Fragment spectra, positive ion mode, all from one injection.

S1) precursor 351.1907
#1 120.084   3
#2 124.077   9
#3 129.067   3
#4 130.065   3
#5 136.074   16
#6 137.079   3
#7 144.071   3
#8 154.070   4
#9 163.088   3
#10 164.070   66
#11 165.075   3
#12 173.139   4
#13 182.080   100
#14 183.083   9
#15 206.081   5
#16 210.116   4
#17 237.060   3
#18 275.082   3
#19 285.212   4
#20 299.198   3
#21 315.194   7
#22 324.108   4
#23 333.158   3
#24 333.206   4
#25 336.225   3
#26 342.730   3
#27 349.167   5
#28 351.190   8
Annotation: C18H27N2O5+; most likely C18H26N2O5 as [M+H]+. No structure assigned. This scan alone may not settle the call. Estimated probability 0.78. RT 3.4 min.
Peak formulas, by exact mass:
  136.074 = C8H10NO+
  164.070 = C9H10NO2+ (loss of C9H17NO3)
  182.080 = C9H12NO3+ (loss of C9H15NO2)
  206.081 = C11H12NO3+ (loss of C7H15NO2)
  351.190 = precursor

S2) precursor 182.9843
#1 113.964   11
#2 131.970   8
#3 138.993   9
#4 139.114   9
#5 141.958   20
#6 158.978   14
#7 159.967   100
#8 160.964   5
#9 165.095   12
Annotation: Likely inorganic or metal-containing ion. Estimated probability 0.80. RT 3.3 min.

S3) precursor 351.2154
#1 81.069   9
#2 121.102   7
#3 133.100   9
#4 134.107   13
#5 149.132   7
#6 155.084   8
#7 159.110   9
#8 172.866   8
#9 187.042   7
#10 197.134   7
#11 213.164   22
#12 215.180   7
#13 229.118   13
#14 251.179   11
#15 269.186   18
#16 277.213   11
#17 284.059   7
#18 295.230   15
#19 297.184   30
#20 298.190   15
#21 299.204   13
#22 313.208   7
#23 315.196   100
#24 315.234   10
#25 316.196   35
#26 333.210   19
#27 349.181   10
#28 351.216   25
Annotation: C20H31O5+; most likely C20H30O5 as [M+H]+. No structure assigned. RT 3.3 min.

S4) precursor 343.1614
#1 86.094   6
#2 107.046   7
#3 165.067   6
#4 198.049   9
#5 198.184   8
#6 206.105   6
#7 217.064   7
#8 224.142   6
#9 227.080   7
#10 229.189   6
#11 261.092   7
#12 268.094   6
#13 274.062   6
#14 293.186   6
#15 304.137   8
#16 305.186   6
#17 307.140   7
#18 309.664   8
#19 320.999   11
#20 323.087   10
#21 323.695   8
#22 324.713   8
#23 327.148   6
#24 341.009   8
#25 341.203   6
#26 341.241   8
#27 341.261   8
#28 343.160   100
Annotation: The ion is C17H24N2NaO4+. Another ion of the same compound would help confirm this. RT 3.4 min.

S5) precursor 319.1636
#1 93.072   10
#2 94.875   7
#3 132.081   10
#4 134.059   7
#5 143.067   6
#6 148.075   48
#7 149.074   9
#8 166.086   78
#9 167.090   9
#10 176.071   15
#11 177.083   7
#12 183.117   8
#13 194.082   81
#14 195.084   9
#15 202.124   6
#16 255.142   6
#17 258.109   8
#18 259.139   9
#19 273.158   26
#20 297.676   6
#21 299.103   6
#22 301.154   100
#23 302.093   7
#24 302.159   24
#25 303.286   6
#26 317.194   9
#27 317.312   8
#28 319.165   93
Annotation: C17H23N2O4+; most likely C17H22N2O4 as [M+H]+. No structure assigned. This scan alone may not settle the call. Estimated probability 0.72. RT 3.2 min.
Peak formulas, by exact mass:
  132.081 = C9H10N+ (loss of C8H13NO4)
  134.059 = C8H8NO+ (loss of C9H15NO3)
  148.075 = C9H10NO+ (loss of C8H13NO3)
  166.086 = C9H12NO2+ (loss of C8H11NO2)
  273.158 = C16H21N2O2+ (loss of CH2O2)
  301.154 = C17H21N2O3+ (loss of H2O)
  319.165 = precursor

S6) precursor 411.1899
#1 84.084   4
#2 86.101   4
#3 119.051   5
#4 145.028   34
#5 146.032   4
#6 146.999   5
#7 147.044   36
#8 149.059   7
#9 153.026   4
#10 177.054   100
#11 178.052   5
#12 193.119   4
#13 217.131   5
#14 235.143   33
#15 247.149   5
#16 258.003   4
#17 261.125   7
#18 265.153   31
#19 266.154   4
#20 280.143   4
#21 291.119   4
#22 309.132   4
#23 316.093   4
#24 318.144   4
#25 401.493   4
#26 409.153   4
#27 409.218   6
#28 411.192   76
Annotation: Tentatively COc1cc(C=CC(=O)NCCCCNC(=O)C=Cc2ccc(O)cc2)ccc1O (C23H26N2O5, [M+H]+). Class: Cinnamic acids and derivatives. Estimated probability 0.69. RT 3.5 min.
Peak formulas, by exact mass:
  145.028 = C9H5O2+
  147.044 = C9H7O2+
  149.059 = C9H9O2+
  177.054 = C10H9O3+
  217.131 = C13H17N2O+ (loss of C10H10O4)
  235.143 = C13H19N2O2+ (loss of C10H8O3)
  265.153 = C14H21N2O3+ (loss of C9H6O2)
  411.192 = precursor
Chance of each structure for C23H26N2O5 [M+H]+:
  COc1cc(C=CC(=O)NCCCCNC(=O)C=Cc2ccc(O)cc2)ccc1O 0.69
  Coumaroyl feruloylputrescine, COc1cc(C=CC(=O)N(CCCCN)C(=O)C=Cc2ccc(O)cc2)ccc1O 0.04
  none of these 0.27

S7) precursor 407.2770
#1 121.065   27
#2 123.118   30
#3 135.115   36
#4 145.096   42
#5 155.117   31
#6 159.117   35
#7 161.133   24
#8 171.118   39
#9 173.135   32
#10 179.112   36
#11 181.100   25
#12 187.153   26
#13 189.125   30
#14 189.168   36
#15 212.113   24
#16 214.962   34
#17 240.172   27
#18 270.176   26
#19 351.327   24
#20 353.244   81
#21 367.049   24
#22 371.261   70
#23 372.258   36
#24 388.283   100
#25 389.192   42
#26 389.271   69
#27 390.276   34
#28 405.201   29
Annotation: Ion formula probably C24H39O5+. RT 3.7 min.

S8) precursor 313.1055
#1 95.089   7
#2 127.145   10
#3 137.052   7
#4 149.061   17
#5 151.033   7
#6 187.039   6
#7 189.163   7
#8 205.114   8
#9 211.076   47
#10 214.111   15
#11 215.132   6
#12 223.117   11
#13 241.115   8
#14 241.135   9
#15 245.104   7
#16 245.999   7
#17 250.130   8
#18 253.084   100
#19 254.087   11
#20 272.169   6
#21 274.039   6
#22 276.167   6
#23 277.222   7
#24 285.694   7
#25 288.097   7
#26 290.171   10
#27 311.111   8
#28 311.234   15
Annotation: Ion formula probably C18H17O5+. RT 3.7 min.

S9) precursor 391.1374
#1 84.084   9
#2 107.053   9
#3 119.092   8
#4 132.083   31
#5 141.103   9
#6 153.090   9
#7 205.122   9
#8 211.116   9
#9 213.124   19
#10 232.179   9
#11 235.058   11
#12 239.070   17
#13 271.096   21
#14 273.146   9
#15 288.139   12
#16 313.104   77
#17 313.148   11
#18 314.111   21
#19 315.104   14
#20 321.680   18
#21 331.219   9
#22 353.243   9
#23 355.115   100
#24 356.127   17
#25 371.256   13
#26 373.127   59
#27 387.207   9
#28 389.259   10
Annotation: C20H23O8+; most likely C20H22O8 as [M+H]+. No structure assigned. Estimated probability 0.76. RT 3.3 min.
Peak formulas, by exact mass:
  153.090 = C9H13O2+
  205.122 = C13H17O2+ (loss of C7H6O6)
  235.058 = C12H11O5+ (loss of C8H12O3)
  239.070 = C15H11O3+ (loss of C5H12O5)
  271.096 = C16H15O4+ (loss of C4H8O4)
  313.104 = C18H17O5+ (loss of C2H6O3)
  355.115 = C20H19O6+ (loss of 2 H2O)
  373.127 = C20H21O7+ (loss of H2O)

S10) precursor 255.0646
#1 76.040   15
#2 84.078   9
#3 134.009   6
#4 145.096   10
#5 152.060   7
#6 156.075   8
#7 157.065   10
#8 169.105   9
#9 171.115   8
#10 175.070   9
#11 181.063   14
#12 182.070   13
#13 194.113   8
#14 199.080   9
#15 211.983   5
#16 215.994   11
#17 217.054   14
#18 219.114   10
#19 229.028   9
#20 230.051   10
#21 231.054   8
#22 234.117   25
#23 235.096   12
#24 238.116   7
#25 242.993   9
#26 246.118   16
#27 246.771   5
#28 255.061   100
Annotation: Neutral losses: C2H2O3 to 181.063. Small ions: 145.096 C6H13N2O2+, 76.040 C2H6NO2+. Formula: undetermined. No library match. RT 3.4 min.

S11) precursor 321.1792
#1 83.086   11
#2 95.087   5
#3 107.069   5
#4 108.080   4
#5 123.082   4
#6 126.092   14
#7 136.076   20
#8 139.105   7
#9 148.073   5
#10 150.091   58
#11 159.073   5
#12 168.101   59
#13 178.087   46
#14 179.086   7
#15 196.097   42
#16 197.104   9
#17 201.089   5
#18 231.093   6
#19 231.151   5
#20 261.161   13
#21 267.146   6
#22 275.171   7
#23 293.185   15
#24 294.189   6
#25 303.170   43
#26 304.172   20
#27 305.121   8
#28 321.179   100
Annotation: C17H25N2O4+; most likely C17H24N2O4 as [M+H]+. No structure assigned. Estimated probability 0.87. RT 3.4 min.
Peak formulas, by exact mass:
  83.086 = C6H11+
  107.069 = C4H11O3+
  108.080 = C7H10N+
  136.076 = C8H10NO+ (loss of C9H15NO3)
  150.091 = C9H12NO+ (loss of C8H13NO3)
  168.101 = C9H14NO2+ (loss of C8H11NO2)
  179.086 = C14H11+ (loss of C3H14N2O4)
  196.097 = C10H14NO3+ (loss of C7H11NO)
  197.104 = C10H15NO3+•
  293.185 = C16H25N2O3+ (loss of CO)
  303.170 = C17H23N2O3+ (loss of H2O)
  321.179 = precursor

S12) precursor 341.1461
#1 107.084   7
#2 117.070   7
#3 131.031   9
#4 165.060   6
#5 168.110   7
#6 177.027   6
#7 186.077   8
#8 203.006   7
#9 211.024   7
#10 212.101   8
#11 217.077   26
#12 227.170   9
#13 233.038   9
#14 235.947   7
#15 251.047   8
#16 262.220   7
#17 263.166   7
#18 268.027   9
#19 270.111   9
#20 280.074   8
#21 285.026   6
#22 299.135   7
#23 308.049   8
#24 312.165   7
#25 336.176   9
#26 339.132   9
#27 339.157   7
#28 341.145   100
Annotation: The ion is C17H22N2NaO4+. Another ion of the same compound would help confirm this. RT 3.2 min.

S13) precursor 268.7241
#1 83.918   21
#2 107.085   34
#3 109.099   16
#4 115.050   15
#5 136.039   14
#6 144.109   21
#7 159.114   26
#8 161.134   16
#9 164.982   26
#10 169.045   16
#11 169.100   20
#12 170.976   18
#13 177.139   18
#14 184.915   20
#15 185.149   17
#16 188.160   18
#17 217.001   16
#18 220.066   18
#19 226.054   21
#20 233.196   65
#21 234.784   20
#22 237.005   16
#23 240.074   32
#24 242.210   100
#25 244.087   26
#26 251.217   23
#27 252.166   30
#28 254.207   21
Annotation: Formula: undetermined. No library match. RT 3.5 min.

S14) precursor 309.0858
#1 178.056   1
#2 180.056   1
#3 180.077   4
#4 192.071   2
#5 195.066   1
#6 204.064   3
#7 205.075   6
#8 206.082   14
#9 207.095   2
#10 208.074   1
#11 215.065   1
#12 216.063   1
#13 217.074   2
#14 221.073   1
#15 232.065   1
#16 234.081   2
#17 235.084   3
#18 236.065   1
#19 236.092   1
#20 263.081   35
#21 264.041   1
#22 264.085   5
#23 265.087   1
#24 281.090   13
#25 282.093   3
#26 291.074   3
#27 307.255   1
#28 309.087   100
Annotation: Likely Flazin, O=C(O)c1cc2c([nH]c3ccccc32)c(-c2ccc(CO)o2)n1 (C17H12N2O4, [M+H]+). Estimated probability 0.80. RT 3.5 min.
Peak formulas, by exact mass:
  204.064 = C11H10NO3+ (loss of C6H3NO)
  205.075 = C14H9N2+ (loss of C3H4O4)
  206.082 = C14H10N2+•
  217.074 = C15H9N2+ (loss of C2H4O4)
  263.081 = C16H11N2O2+ (loss of CH2O2)
  281.090 = C16H13N2O3+ (loss of CO)
  291.074 = C17H11N2O3+ (loss of H2O)
  309.087 = precursor
Chance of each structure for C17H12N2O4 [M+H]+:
  Flazin, O=C(O)c1cc2c([nH]c3ccccc32)c(-c2ccc(CO)o2)n1 0.80
  none of these 0.20

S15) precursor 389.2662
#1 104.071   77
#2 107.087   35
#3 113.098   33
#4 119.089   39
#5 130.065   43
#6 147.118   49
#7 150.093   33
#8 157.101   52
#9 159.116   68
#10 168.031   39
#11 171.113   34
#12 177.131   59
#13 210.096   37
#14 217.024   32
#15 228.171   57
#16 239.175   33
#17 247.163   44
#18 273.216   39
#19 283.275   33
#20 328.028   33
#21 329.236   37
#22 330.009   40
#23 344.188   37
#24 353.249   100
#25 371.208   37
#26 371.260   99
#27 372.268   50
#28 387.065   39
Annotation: The ion is C24H37O4+. This scan alone may not settle the call. RT 3.7 min.

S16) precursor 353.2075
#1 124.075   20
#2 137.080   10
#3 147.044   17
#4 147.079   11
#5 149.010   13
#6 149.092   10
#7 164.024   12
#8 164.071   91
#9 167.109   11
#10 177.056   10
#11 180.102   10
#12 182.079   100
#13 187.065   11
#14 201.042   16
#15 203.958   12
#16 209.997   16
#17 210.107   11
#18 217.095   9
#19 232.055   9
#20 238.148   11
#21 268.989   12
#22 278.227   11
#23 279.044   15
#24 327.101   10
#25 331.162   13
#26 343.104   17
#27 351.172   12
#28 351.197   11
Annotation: Ion formula probably C18H29N2O5+. This scan alone may not settle the call. Estimated probability 0.78. RT 3.5 min.
Peak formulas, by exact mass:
  124.075 = C7H10NO+
  137.080 = C5H13O4+
  147.044 = C9H7O2+
  149.092 = C5H13N2O3+
  164.071 = C9H10NO2+ (loss of C9H19NO3)
  177.056 = C13H7N+•
  180.102 = C10H14NO2+ (loss of C8H15NO3)
  182.079 = C9H12NO3+ (loss of C9H17NO2)

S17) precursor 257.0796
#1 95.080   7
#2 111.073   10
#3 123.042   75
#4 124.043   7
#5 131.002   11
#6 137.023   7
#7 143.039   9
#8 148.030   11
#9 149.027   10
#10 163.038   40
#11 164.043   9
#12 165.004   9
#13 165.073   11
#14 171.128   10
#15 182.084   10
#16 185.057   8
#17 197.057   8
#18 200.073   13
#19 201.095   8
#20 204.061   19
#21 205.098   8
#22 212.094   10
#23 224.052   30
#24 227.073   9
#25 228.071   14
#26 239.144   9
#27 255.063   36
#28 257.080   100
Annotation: Ion formula probably C15H13O4+. RT 3.3 min.

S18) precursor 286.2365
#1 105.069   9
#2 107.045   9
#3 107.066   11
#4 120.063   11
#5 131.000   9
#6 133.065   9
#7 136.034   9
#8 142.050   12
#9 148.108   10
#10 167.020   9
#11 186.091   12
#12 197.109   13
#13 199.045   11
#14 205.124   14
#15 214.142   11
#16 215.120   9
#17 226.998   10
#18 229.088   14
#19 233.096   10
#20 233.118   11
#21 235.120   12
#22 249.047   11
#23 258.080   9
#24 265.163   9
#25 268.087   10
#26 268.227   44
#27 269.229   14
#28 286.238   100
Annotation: Ion formula probably C16H32NO3+. RT 3.4 min.

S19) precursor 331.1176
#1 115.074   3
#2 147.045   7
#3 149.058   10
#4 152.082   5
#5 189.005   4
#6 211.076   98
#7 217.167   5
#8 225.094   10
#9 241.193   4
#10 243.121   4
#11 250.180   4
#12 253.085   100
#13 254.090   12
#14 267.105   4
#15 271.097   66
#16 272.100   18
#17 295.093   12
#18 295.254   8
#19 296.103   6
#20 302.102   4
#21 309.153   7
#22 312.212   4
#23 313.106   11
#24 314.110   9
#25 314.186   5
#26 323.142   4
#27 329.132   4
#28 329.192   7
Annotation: C18H19O6+; most likely C18H18O6 as [M+H]+. No structure assigned. Estimated probability 0.79. RT 3.7 min.
Peak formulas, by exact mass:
  253.085 = C16H13O3+ (loss of C2H6O3)
  271.097 = C16H15O4+ (loss of C2H4O2)
  313.106 = C18H17O5+ (loss of H2O)
Chance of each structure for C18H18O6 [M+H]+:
  Deoxyfrenolicin, CCCC1OC(CC(=O)O)CC2=C1C(=O)c1c(O)cccc1C2=O 0.20
  O=C(O)CCc1ccc(O)c(-c2cc(CCC(=O)O)ccc2O)c1 0.06
  COc1cc(OC(C)=O)c2c(O)c3c(cc2c1)CC(C)(O)CC3=O 0.03
  none of these 0.71

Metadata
Sample origin: Mus musculus
MS platform: maXis
Preparation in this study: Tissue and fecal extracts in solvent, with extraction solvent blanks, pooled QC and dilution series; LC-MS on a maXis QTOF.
Sample metadata: treatment: control with PIC; material: feces
Study: CalTech murine model autism study
